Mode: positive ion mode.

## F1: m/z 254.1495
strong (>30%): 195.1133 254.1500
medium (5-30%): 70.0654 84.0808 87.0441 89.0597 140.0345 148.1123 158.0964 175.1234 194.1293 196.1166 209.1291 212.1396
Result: Best ion formula, uncertain: C12H20N3O3+. (p = 0.72). Eluted at 0.8 min.
Peaks: 70.0654 C4H8N+; 84.0808 C5H10N+; 87.0441 C4H7O2+; 140.0345 C6H6NO3+; 148.1123 C10H14N+; 158.0964 C11H12N+; 175.1234 C11H15N2+; 194.1293 C10H16N3O+; 195.1133 C10H15N2O2+; 209.1291 C11H17N2O2+; 212.1396 C10H18N3O2+; 254.1500 C12H20N3O3+ precursor

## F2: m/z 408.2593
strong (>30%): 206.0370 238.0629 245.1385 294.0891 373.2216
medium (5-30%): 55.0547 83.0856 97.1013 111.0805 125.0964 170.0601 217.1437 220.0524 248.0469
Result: Composition C19H38NO8+; not identified further. This scan alone may not settle the call. Eluted at 3.7 min.

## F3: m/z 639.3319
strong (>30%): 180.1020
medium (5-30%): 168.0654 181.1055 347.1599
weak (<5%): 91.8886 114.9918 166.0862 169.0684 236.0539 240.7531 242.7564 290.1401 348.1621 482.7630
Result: Small ions: 168.0654 C8H10NO3+. No confident formula. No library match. Eluted at 3.9 min.

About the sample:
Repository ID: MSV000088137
